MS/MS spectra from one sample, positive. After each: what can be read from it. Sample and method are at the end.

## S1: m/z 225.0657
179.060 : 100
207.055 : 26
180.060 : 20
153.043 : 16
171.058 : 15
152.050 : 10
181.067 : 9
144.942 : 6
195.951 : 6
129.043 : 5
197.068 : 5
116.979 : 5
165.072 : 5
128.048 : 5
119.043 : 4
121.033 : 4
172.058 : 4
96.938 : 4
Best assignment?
Tentatively phenazine-1-carboxylic acid, O=C(O)c1cccc2nc3ccccc3nc12 (C13H8N2O2, [M+H]+). A better scan would help confirm this. Estimated probability 0.52. Eluted at 25.8 min.
Possible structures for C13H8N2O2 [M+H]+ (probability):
phenazine-1-carboxylic acid, O=C(O)c1cccc2nc3ccccc3nc12: 0.52
none of these: 0.48
Fragment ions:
207.055 C13H7N2O+
179.060 C12H7N2+
152.050 C11H6N+
128.048 C9H6N+

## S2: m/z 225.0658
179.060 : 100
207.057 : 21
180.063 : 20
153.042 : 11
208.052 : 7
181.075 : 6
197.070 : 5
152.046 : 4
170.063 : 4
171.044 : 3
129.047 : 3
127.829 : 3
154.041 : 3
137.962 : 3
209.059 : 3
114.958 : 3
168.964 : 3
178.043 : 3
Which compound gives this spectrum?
[M+H]+ of C13H8N2O2, probably phenazine-1-carboxylic acid, O=C(O)c1cccc2nc3ccccc3nc12. Likely class: Diazanaphthalenes. A better scan would help confirm this. Estimated probability 0.90. Eluted at 25.8 min.
Possible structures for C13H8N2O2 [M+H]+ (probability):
phenazine-1-carboxylic acid, O=C(O)c1cccc2nc3ccccc3nc12: 0.90
none of these: 0.10
Fragment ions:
207.057 C13H7N2O+
197.070 C12H9N2O+
181.075 C12H9N2+
179.060 C12H7N2+

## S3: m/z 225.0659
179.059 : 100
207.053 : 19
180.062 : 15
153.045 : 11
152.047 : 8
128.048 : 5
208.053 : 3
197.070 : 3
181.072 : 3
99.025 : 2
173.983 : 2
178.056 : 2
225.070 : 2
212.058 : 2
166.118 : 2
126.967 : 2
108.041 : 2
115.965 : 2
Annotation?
The ion is C13H9N2O2+. A better scan would help confirm this. Eluted at 25.9 min.

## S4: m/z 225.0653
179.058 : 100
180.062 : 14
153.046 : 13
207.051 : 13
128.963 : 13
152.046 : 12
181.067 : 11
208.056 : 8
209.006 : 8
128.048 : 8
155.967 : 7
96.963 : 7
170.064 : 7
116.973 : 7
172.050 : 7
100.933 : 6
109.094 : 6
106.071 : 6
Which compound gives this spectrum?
Tentative composition C13H9N2O2+. A better scan would help confirm this. Eluted at 26.1 min.

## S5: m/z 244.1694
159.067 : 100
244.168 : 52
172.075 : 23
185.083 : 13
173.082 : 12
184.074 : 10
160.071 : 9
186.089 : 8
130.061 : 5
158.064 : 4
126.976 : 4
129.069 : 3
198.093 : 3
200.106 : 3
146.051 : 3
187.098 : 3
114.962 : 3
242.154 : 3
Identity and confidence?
Likely formula C16H21NO ([M+H]+, ion C16H22NO+). A better scan would help confirm this. Estimated probability 0.84. Eluted at 26.2 min.
Possible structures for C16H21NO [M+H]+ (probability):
HHQ, CCCCCCCc1cc(=O)c2ccccc2[nH]1: 0.11
none of these: 0.89
Fragment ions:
244.168 C16H22NO+ (precursor)
172.075 C11H10NO+

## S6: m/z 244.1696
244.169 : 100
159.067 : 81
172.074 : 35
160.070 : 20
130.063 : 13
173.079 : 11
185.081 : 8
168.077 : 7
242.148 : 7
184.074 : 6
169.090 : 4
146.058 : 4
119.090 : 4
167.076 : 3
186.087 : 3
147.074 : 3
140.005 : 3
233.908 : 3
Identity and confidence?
Likely formula C16H21NO ([M+H]+, ion C16H22NO+). Likely class: Quinolines and derivatives. A better scan would help confirm this. Estimated probability 0.84. Eluted at 26.2 min.
Possible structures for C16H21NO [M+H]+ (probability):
HHQ, CCCCCCCc1cc(=O)c2ccccc2[nH]1: 0.11
none of these: 0.89

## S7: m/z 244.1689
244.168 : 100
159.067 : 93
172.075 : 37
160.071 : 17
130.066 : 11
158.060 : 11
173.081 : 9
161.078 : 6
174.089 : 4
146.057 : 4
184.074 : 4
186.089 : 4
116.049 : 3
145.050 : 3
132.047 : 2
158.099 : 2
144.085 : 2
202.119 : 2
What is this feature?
Likely formula C16H21NO ([M+H]+, ion C16H22NO+). A better scan would help confirm this. Estimated probability 0.83. Eluted at 26.2 min.
Possible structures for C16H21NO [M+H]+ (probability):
HHQ, CCCCCCCc1cc(=O)c2ccccc2[nH]1: 0.11
none of these: 0.89
Fragment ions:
244.168 C16H22NO+ (precursor)
172.075 C11H10NO+
158.060 C10H8NO+
130.066 C9H8N+

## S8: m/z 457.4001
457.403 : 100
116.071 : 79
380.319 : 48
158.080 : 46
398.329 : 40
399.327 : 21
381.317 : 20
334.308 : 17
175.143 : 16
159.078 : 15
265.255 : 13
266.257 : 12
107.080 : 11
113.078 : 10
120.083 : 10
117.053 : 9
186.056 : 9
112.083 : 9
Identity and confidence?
Candidate ion formulas, none certain: C26H53N2O4+ 0.08. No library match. Eluted at 26.4 min.

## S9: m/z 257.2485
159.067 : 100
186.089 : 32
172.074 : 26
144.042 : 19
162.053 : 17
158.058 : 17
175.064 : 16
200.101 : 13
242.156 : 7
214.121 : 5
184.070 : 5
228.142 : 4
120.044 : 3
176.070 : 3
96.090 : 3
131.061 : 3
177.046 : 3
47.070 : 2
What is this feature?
Tentative composition C16H33O2+. The call may need more than this one scan. Much of the strong signal is not assigned to this ion. Eluted at 26.4 min.

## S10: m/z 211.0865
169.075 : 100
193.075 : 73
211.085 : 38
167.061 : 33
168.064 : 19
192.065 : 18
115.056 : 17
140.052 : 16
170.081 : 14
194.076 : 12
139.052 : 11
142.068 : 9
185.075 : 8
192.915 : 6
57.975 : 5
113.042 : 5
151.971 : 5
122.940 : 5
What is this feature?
Tentative composition C13H11N2O+. A better scan would help confirm this. Estimated probability 0.66. Eluted at 27.9 min.
Possible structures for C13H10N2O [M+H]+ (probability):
1-acetyl beta carboline, CC(=O)c1nccc2c1[nH]c1ccccc12: 0.30
1-(3H-benzo[e]benzimidazol-2-yl)ethanone, CC(=O)c1nc2c(ccc3ccccc32)[nH]1: 0.03
none of these: 0.67
Fragment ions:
211.085 C13H11N2O+ (precursor)
193.075 C13H9N2+
169.075 C11H9N2+
167.061 C11H7N2+

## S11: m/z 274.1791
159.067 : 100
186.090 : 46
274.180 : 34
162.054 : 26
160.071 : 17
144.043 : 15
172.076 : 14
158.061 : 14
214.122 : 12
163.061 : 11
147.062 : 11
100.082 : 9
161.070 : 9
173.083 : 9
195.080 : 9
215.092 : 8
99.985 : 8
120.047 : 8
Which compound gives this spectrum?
Tentative composition C17H24NO2+. A better scan would help confirm this. Estimated probability 0.63. Eluted at 28.1 min.
Possible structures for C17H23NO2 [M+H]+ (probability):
2-(8-hydroxyoctyl)-1H-quinolin-4-one, O=c1cc(CCCCCCCCO)[nH]c2ccccc12: 0.17
none of these: 0.83
Fragment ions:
274.180 C17H24NO2+ (precursor)
214.122 C14H16NO+
186.090 C12H12NO+
172.076 C11H10NO+
162.054 C9H8NO2+
158.061 C10H8NO+

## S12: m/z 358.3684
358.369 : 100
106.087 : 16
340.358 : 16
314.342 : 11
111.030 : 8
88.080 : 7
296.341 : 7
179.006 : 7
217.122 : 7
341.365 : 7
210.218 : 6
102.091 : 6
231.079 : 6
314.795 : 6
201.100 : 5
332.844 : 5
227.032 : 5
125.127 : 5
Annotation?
Tentative composition C22H48NO2+. Eluted at 28.2 min.

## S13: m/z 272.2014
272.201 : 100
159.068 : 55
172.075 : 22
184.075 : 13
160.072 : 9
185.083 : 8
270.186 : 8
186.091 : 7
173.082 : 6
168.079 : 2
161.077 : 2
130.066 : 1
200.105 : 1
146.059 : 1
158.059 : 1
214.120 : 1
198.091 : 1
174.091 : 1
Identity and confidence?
Tentatively 2-Nonylquinolin-4(1h)-One, CCCCCCCCCc1cc(=O)c2ccccc2[nH]1 (C18H25NO, [M+H]+). Estimated probability 0.65. Eluted at 29.9 min.
Possible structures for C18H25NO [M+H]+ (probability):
2-Nonylquinolin-4(1h)-One, CCCCCCCCCc1cc(=O)c2ccccc2[nH]1: 0.65
3-methyl-2-octyl-1H-quinolin-4-one, CCCCCCCCc1[nH]c2ccccc2c(=O)c1C: 0.04
none of these: 0.31
Fragment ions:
272.201 C18H26NO+ (precursor)
186.091 C12H12NO+
172.075 C11H10NO+

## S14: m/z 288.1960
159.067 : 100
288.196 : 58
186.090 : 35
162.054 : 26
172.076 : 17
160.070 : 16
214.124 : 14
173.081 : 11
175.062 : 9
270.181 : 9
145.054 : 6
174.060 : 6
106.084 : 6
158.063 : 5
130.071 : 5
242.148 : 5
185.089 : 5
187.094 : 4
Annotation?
Candidate ion formulas, none certain: C18H26NO2+ 0.91. If right, neutral C18H25NO2, [M+H]+. Under C18H26NO2+: assigned ions: 214.124 C14H16NO+, 186.090 C12H12NO+, 172.076 C11H10NO+, 162.054 C9H8NO2+. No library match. Eluted at 29.9 min.

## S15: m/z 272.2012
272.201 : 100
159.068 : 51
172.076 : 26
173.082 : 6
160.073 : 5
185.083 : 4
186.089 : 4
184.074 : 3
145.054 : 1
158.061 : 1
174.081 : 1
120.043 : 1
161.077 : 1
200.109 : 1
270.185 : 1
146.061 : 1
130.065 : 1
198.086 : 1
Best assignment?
Tentatively 2-Nonylquinolin-4(1h)-One, CCCCCCCCCc1cc(=O)c2ccccc2[nH]1 (C18H25NO, [M+H]+). Estimated probability 0.64. Eluted at 29.9 min.
Possible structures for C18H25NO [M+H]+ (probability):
2-Nonylquinolin-4(1h)-One, CCCCCCCCCc1cc(=O)c2ccccc2[nH]1: 0.64
3-methyl-2-octyl-1H-quinolin-4-one, CCCCCCCCc1[nH]c2ccccc2c(=O)c1C: 0.04
none of these: 0.32
Fragment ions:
272.201 C18H26NO+ (precursor)
172.076 C11H10NO+

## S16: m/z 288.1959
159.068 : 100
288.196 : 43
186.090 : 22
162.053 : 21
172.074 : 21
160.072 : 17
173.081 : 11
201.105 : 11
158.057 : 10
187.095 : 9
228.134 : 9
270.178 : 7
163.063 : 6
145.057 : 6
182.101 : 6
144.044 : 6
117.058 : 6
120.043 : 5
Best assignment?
Candidate ion formulas, none certain: C18H26NO2+ 0.46. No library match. Eluted at 29.9 min.

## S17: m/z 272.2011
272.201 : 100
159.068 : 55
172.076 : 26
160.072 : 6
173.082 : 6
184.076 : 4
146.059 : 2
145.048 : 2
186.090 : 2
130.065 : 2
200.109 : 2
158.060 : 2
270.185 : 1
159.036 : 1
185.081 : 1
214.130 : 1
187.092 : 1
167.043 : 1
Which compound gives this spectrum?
Tentatively 2-Nonylquinolin-4(1h)-One, CCCCCCCCCc1cc(=O)c2ccccc2[nH]1 (C18H25NO, [M+H]+). Likely class: Quinolines and derivatives. Estimated probability 0.63. Eluted at 30.0 min.
Possible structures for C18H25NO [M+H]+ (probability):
2-Nonylquinolin-4(1h)-One, CCCCCCCCCc1cc(=O)c2ccccc2[nH]1: 0.63
3-methyl-2-octyl-1H-quinolin-4-one, CCCCCCCCc1[nH]c2ccccc2c(=O)c1C: 0.04
none of these: 0.33
Fragment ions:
272.201 C18H26NO+ (precursor)
172.076 C11H10NO+

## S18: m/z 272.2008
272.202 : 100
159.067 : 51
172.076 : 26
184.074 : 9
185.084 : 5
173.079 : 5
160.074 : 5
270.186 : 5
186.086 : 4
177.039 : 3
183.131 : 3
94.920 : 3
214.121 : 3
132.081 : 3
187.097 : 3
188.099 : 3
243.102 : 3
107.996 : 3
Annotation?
Tentatively 2-Nonylquinolin-4(1h)-One, CCCCCCCCCc1cc(=O)c2ccccc2[nH]1 (C18H25NO, [M+H]+). A better scan would help confirm this. Estimated probability 0.65. Eluted at 30.0 min.
Possible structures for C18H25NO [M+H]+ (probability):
2-Nonylquinolin-4(1h)-One, CCCCCCCCCc1cc(=O)c2ccccc2[nH]1: 0.65
none of these: 0.35
Fragment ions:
272.202 C18H26NO+ (precursor)
214.121 C14H16NO+
172.076 C11H10NO+
132.081 C9H10N+

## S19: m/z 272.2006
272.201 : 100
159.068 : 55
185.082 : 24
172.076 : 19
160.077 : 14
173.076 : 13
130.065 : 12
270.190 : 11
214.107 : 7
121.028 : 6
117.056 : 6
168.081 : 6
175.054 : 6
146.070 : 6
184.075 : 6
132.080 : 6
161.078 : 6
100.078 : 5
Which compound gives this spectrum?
Tentatively 2-Nonylquinolin-4(1h)-One, CCCCCCCCCc1cc(=O)c2ccccc2[nH]1 (C18H25NO, [M+H]+). A better scan would help confirm this. Estimated probability 0.60. Eluted at 30.0 min.
Possible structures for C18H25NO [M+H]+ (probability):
2-Nonylquinolin-4(1h)-One, CCCCCCCCCc1cc(=O)c2ccccc2[nH]1: 0.60
3-methyl-2-octyl-1H-quinolin-4-one, CCCCCCCCc1[nH]c2ccccc2c(=O)c1C: 0.04
none of these: 0.36
Fragment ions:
272.201 C18H26NO+ (precursor)
172.076 C11H10NO+
160.077 C10H10NO+
132.080 C9H10N+
130.065 C9H8N+

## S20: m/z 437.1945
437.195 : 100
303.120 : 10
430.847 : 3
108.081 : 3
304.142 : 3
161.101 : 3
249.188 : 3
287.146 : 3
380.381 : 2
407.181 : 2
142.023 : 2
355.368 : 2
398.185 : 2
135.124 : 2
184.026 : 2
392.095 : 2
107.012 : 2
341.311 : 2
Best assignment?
Losses from the precursor: CH2O to 407.181. No confident formula. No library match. Eluted at 30.1 min.

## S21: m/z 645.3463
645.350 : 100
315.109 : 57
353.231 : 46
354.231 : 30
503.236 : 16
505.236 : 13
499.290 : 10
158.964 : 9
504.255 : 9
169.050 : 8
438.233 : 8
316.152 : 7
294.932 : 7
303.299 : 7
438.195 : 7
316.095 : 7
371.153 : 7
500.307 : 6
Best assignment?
Likely formula C30H54O13 ([M+Na]+, ion C30H54NaO13+). A better scan would help confirm this. Estimated probability 0.75. Eluted at 30.1 min.
Possible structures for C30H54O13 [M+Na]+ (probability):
CCCCCCCC(CC(=O)O)OC(=O)CC(CCCCC)OC1OC(C)C(O)C(O)C1OC1OC(C)C(O)C(O)C1O: 0.28
CCCCCCCC(CC(=O)OC(CCCCC)CC(=O)O)OC1OC(C)C(O)C(O)C1OC1OC(C)C(O)C(O)C1O: 0.03
none of these: 0.69
Fragment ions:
645.350 C30H54NaO13+ (precursor)
371.153 C14H27O11+
315.109 C14H19O8+
169.050 C8H9O4+

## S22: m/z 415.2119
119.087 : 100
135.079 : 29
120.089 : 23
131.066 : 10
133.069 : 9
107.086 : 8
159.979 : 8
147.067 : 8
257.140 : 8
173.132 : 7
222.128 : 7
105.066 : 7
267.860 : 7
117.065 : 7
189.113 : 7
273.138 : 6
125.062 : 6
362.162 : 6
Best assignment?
No confident formula. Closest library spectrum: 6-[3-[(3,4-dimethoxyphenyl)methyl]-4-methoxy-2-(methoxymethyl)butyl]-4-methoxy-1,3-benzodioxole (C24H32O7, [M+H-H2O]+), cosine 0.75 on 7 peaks; too weak to name it. Eluted at 30.1 min.

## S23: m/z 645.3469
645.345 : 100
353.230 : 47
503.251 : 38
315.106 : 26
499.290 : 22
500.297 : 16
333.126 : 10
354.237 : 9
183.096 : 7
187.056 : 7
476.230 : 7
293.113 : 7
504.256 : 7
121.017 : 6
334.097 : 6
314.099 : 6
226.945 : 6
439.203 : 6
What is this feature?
Likely formula C30H54O13 ([M+Na]+, ion C30H54NaO13+). A better scan would help confirm this. Estimated probability 0.75. Eluted at 30.1 min.
Possible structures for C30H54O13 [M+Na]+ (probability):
CCCCCCCC(CC(=O)O)OC(=O)CC(CCCCC)OC1OC(C)C(O)C(O)C1OC1OC(C)C(O)C(O)C1O: 0.28
CCCCCCCC(CC(=O)OC(CCCCC)CC(=O)O)OC1OC(C)C(O)C(O)C1OC1OC(C)C(O)C(O)C1O: 0.03
none of these: 0.69

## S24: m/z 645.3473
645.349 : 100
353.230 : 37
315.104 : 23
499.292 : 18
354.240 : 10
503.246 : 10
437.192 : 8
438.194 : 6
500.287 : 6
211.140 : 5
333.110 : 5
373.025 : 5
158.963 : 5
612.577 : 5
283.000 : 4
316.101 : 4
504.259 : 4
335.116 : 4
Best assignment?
Likely formula C30H54O13 ([M+Na]+, ion C30H54NaO13+). A better scan would help confirm this. Estimated probability 0.75. Eluted at 30.2 min.
Possible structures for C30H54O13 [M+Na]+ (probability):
CCCCCCCC(CC(=O)O)OC(=O)CC(CCCCC)OC1OC(C)C(O)C(O)C1OC1OC(C)C(O)C(O)C1O: 0.28
CCCCCCCC(CC(=O)OC(CCCCC)CC(=O)O)OC1OC(C)C(O)C(O)C1OC1OC(C)C(O)C(O)C1O: 0.03
none of these: 0.69

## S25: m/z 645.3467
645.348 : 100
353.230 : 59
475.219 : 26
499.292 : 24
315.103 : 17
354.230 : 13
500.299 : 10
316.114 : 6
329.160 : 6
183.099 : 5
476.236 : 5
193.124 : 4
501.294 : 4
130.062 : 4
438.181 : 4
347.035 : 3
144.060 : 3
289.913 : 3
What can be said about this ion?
Likely formula C30H54O13 ([M+Na]+, ion C30H54NaO13+). Estimated probability 0.75. Eluted at 30.3 min.
Possible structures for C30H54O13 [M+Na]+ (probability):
CCCCCCCC(CC(=O)O)OC(=O)CC(CCCCC)OC1OC(C)C(O)C(O)C1OC1OC(C)C(O)C(O)C1O: 0.39
CCCCCCCC(CC(=O)OC(CCCCC)CC(=O)O)OC1OC(C)C(O)C(O)C1OC1OC(C)C(O)C(O)C1O: 0.05
none of these: 0.56
Fragment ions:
645.348 C30H54NaO13+ (precursor)
193.124 C12H17O2+
183.099 C8H16NaO3+

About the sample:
Organism or sample type: Pseudomonas aeruginosa
MS platform: maXis
Preparation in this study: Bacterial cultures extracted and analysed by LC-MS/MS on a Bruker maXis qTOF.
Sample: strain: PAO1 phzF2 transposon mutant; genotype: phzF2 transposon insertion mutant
Study: Paeruginosa PAO1 - PhzF2 metabolomics
